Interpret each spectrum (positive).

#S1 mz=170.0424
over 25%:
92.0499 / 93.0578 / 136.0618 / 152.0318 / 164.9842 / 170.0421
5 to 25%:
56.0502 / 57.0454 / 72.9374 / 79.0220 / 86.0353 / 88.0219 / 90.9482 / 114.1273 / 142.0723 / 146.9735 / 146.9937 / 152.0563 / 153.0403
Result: Best ion formula, uncertain: C5H9NNaO4+. This spectrum alone may not be enough to confirm it. It comes off at 0.9 min.

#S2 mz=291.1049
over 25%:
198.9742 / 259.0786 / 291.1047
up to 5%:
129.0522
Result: Best ion formula, uncertain: C10H20NaO8+. It comes off at 1.0 min.

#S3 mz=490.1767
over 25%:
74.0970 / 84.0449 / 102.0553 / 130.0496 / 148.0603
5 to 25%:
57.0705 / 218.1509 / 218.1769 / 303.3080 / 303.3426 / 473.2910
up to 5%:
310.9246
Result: Small ions: 102.0553 C4H8NO2+, 84.0449 C4H6NO+, 74.0970 C4H12N+. Commonly read as 84.0449 (glutamate or glutamine fragment), though other structures fit. It comes off at 1.0 min.

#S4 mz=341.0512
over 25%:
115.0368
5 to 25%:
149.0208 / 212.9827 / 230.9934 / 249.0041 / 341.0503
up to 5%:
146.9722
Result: Likely O=S(=O)(O)CC1OC(OCC(O)CO)C(O)C(O)C1O or a close isomer (C9H18O10S, [M+Na]+). Class: Glycerolipids. It comes off at 1.0 min.
Structure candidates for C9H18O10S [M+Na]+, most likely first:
O=S(=O)(O)CC1OC(OCC(O)CO)C(O)C(O)C1O (71%)
O=S(=O)(O)CC1OC(OC(CO)CO)C(O)C(O)C1O (13%)
something else (16%)
Fragment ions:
115.0368 = C3H8NaO3+
249.0041 = C6H10NaO7S+ (C3H8O3 lost)
341.0503 = C9H18NaO10S+ precursor

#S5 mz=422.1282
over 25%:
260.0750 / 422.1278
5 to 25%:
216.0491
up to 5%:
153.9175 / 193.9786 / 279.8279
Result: Ion C15H21N5NaO8+, likely [M+Na]+ of C15H21N5O8; structure open. This ion alone may not settle the call. It comes off at 1.0 min.
Fragment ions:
260.0750 = C8H15NNaO7+
422.1278 = C15H21N5NaO8+ precursor

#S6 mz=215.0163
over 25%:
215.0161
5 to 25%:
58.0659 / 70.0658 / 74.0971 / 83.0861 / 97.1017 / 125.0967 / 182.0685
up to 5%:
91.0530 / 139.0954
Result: Unknown. It comes off at 1.2 min.

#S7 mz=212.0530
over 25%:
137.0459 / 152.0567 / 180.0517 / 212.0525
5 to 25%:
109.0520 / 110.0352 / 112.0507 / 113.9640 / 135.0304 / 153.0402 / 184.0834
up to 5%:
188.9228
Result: Likely N-acetyl-dl-glutamic acid, CC(=O)NC(CCC(=O)O)C(=O)O (C7H11NO5, [M+Na]+). This ion alone may not settle the call. It comes off at 1.2 min.
Fragment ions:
137.0459 = C4H9O5+ (C3H2NNa lost)
152.0567 = C4H10NO5+ (C3HNa lost)
212.0525 = C7H11NNaO5+ precursor

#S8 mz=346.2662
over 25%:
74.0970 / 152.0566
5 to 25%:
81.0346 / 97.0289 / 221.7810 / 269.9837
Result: Small ions: 97.0289 C5H5O2+, 74.0970 C4H12N+. It comes off at 1.3 min.

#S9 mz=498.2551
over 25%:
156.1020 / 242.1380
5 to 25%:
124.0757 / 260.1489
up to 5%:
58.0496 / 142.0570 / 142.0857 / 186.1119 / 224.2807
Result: Small ions: 156.1020 C8H14NO2+, 124.0757 C7H10NO+. It comes off at 1.3 min.

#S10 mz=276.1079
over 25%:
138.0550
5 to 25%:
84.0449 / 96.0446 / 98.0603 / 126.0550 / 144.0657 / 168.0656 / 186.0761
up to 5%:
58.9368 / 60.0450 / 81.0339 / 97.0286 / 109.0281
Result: Likely N-Acetylmuramic Acid, CC(=O)NC1C(O)OC(CO)C(O)C1OC(C)C(=O)O (C11H19NO8, [M+H-H2O]+). It comes off at 1.6 min.
Structure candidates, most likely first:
N-Acetylmuramic Acid, CC(=O)NC1C(O)OC(CO)C(O)C1OC(C)C(=O)O as [M+H-H2O]+ (77%)
CC(O)=NC1C2OCC(O2)C(O)C1OC(C)C(=O)O as [M+H]+ (13%)
something else (10%)
Fragment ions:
84.0449 = C4H6NO+
96.0446 = C5H6NO+
98.0603 = C5H8NO+
126.0550 = C6H8NO2+
138.0550 = C7H8NO2+
144.0657 = C6H10NO3+
168.0656 = C8H10NO3+
186.0761 = C8H12NO4+ (C3H6O3 lost)

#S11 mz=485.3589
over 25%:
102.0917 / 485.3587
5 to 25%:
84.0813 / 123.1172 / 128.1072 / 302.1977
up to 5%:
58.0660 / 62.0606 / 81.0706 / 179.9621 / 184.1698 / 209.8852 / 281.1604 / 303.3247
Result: Likely CC1(C)CC(OC(=O)CCC(=O)OC2CC(C)(C)N(CCO)C(C)(C)C2)CC(C)(C)N1CCO (C26H48N2O6, [M+H]+). It comes off at 1.7 min.
Structure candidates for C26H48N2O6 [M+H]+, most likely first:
CC1(C)CC(OC(=O)CCC(=O)OC2CC(C)(C)N(CCO)C(C)(C)C2)CC(C)(C)N1CCO (72%)
CCON1C(C)(C)CC(OC(=O)CCC(=O)OC2CC(C)(C)N(OCC)C(C)(C)C2)CC1(C)C (4%)
something else (24%)
Fragment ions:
84.0813 = C5H10N+ tetrahydropyridinium (piperidine type)
102.0917 = C5H12NO+
123.1172 = C9H15+
128.1072 = C7H14NO+
302.1977 = C15H28NO5+ from *OC(=O)CCC(=O)OC1CC(C)(C)N(CCO)C(C)(C)C1
485.3587 = C26H49N2O6+ precursor

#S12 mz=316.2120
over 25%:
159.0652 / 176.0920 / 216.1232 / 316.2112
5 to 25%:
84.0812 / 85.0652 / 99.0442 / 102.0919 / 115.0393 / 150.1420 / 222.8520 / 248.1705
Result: Tentatively COC(=O)CCC(=O)OCCN1C(C)(C)CC(O)CC1(C)C (C16H29NO5, [M+H]+). It comes off at 1.9 min.
Structure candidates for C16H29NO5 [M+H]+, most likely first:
COC(=O)CCC(=O)OCCN1C(C)(C)CC(O)CC1(C)C (64%)
C=C(CC(=O)OC)OOCCN1C(C)(C)CC(O)CC1(C)C (6%)
COC(=O)CCC(=O)OCCN1C(C)(C)CCC(O)C1(C)C (3%)
something else (27%)
Fragment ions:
84.0812 = C5H10N+
85.0652 = C5H9O+
99.0442 = C5H7O2+
102.0919 = C5H12NO+
115.0393 = C5H7O3+
159.0652 = C7H11O4+
176.0920 = C7H14NO4+
216.1232 = C10H18NO4+
316.2112 = C16H30NO5+ precursor

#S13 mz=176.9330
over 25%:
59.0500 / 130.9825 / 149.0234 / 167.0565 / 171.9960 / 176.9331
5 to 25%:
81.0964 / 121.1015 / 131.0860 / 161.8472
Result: No confident match or formula. It comes off at 2.1 min.

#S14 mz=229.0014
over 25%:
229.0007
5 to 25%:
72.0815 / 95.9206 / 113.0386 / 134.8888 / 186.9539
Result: Reads as inorganic or metal-containing ion. It comes off at 2.4 min.

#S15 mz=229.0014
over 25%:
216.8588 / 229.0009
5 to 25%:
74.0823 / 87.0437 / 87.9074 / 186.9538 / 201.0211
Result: Reads as inorganic or metal-containing ion. It comes off at 3.1 min.

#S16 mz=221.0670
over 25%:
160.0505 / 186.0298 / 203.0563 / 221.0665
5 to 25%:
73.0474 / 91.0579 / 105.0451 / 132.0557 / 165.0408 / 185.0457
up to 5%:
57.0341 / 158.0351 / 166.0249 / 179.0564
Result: Likely 6-propionylpteridine-2,4(1H,3H)-dione, CCC(=O)c1cnc2[nH]c(=O)[nH]c(=O)c2n1 (C9H8N4O3, [M+H]+). Class: Pteridines and derivatives. It comes off at 3.8 min.
Structure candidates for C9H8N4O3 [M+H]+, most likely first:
6-propionylpteridine-2,4(1H,3H)-dione, CCC(=O)c1cnc2[nH]c(=O)[nH]c(=O)c2n1 (90%)
something else (10%)
Fragment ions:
105.0451 = C6H5N2+
132.0557 = C7H6N3+ (C2H3NO3 lost)
160.0505 = C8H6N3O+ (CH3NO2 lost)
165.0408 = C6H5N4O2+ from *c1cnc2[nH]c(=O)[nH]c(=O)c2n1
185.0457 = C9H5N4O+ (2 H2O lost)
203.0563 = C9H7N4O2+ (H2O lost)
221.0665 = C9H9N4O3+ precursor

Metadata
Sample origin: Synechococcus elongatus PCC 6301
MS platform: Q Exactive HF
Study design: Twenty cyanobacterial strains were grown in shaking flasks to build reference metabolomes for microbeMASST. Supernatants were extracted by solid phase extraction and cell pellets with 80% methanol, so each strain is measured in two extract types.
This injection: material: cell pellet; extract: 80% methanol; setting: shaking flask culture
Title: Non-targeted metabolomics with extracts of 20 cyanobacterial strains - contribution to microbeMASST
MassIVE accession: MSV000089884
